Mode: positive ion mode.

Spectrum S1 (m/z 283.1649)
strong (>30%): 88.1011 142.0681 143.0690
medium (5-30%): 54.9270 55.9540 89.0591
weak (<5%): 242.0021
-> Best ion formula, uncertain: C14H23N2O4+. A better scan would help confirm this. Much of the strong signal is not assigned to this ion. tR 41.9 min.

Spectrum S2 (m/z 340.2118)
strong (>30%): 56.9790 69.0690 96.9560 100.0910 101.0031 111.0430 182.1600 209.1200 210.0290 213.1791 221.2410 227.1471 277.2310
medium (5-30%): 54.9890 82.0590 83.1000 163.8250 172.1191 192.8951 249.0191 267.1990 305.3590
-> Best ion formula, uncertain: C18H30NO5+. Much of the strong signal is not assigned to this ion. tR 41.9 min.

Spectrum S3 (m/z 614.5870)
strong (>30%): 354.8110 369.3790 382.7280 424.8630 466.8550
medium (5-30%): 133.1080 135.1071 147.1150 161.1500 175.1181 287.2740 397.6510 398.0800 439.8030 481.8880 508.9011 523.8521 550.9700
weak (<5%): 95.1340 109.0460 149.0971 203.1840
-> Best ion formula, uncertain: C41H76NO2+. Much of the strong signal is not assigned to this ion. tR 41.9 min.

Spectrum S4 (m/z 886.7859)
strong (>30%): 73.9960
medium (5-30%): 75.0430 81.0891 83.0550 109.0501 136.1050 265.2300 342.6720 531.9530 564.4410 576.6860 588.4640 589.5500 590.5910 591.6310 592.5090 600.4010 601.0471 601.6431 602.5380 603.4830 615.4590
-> Best ion formula, uncertain: C56H104NO6+. Much of the strong signal is not assigned to this ion. tR 41.9 min.

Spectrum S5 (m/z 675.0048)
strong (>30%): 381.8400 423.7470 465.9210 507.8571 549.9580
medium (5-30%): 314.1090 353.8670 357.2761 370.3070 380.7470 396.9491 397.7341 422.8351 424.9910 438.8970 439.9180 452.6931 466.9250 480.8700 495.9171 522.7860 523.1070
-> Reads as inorganic or metal-containing ion. tR 41.9 min.

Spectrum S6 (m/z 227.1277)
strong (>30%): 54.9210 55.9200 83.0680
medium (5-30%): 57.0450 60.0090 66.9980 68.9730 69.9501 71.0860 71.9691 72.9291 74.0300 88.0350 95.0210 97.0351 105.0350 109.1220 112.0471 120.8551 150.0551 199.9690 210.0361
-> Composition C12H19O4+; not identified further. A better scan would help confirm this. Much of the strong signal is not assigned to this ion. tR 41.9 min.

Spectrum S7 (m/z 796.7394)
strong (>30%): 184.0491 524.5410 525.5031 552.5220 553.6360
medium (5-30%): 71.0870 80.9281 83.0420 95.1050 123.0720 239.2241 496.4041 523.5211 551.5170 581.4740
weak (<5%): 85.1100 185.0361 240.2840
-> Best ion formula, uncertain: C49H98NO6+. tR 41.9 min.

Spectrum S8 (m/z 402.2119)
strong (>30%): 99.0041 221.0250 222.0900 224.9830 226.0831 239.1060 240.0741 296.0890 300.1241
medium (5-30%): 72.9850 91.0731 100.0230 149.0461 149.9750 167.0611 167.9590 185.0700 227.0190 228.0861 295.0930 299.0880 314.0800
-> Reads as siloxane background ion. A better scan would help confirm this. tR 41.9 min.

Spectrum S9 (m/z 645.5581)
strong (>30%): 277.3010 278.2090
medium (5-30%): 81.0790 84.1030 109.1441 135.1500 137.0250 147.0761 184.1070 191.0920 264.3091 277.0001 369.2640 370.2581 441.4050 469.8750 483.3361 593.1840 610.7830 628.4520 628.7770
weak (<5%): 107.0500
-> Best ion formula, uncertain: C43H74NaO2+. A better scan would help confirm this. Much of the strong signal is not assigned to this ion. tR 41.9 min.

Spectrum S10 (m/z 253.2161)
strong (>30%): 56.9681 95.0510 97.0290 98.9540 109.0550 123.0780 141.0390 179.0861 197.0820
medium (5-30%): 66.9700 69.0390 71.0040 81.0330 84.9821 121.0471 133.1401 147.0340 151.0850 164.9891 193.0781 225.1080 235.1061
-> Best ion formula, uncertain: C16H29O2+. Much of the strong signal is not assigned to this ion. tR 41.9 min.

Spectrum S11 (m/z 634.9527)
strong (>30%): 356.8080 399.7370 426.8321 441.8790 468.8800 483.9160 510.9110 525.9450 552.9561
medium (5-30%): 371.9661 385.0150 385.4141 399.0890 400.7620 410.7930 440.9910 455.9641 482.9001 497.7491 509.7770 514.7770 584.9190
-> Reads as inorganic or metal-containing ion. tR 41.9 min.

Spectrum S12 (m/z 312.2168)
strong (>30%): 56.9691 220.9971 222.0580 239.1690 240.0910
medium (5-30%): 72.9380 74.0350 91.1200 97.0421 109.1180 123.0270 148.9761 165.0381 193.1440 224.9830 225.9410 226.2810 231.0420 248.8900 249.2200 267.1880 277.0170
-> Best ion formula, uncertain: C17H30NO4+. Much of the strong signal is not assigned to this ion. tR 41.9 min.

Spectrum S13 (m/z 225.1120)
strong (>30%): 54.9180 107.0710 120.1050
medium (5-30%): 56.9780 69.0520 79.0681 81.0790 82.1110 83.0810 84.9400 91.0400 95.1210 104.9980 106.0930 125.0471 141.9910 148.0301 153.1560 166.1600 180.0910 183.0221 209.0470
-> Composition C12H17O4+; not identified further. A better scan would help confirm this. Much of the strong signal is not assigned to this ion. tR 41.9 min.

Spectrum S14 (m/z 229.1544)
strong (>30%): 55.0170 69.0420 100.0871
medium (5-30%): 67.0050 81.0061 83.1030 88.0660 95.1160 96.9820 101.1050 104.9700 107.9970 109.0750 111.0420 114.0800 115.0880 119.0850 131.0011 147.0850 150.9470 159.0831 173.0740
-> Best ion formula, uncertain: C11H21N2O3+. A better scan would help confirm this. tR 41.9 min.

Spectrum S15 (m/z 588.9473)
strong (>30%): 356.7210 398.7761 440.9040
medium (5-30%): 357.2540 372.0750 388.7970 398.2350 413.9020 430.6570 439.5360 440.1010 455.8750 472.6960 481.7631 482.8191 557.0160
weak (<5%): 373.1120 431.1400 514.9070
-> Reads as inorganic or metal-containing ion. tR 41.9 min.

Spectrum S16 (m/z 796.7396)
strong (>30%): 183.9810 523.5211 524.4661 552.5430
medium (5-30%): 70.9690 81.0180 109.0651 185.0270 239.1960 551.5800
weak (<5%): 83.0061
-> Best ion formula, uncertain: C49H98NO6+. tR 41.9 min.

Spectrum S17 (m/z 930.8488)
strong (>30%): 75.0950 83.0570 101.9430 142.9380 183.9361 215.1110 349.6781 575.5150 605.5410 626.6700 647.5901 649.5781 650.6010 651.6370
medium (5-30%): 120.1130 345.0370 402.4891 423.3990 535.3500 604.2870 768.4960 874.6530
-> Best ion formula, uncertain: C59H112NO6+. Much of the strong signal is not assigned to this ion. tR 41.9 min.

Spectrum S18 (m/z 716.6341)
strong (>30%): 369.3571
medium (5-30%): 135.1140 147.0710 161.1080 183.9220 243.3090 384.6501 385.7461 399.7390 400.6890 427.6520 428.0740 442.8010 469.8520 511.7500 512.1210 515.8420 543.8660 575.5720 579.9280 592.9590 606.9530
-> Best ion formula, uncertain: C49H82NO2+. Much of the strong signal is not assigned to this ion. tR 41.9 min.

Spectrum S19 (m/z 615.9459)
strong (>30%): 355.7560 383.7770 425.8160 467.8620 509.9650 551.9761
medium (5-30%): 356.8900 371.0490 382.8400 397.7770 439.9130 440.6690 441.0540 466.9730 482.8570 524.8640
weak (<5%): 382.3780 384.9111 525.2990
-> Reads as inorganic or metal-containing ion. tR 41.9 min.

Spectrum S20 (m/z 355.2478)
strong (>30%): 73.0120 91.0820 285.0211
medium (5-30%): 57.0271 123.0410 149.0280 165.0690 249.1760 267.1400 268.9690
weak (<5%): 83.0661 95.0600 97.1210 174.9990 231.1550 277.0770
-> Reads as siloxane background ion. A better scan would help confirm this. tR 41.9 min.

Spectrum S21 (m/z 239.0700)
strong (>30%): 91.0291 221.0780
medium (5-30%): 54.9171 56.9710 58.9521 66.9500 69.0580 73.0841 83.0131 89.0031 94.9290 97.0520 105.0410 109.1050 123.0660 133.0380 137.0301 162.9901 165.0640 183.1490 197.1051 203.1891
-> Best ion formula, uncertain: C15H11O3+. May be an in-source fragment. Much of the strong signal is not assigned to this ion. tR 41.9 min.

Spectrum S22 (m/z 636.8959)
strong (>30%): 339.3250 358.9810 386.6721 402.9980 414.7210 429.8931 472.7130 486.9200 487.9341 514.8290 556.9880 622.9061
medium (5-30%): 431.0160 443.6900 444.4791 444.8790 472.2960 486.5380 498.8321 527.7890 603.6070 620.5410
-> Reads as inorganic or metal-containing ion. tR 41.9 min.

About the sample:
Organism: Homo sapiens
Instrument: Orbitrap Eclipse
Method: MS/MS in quadrupole linear ion trap
Material: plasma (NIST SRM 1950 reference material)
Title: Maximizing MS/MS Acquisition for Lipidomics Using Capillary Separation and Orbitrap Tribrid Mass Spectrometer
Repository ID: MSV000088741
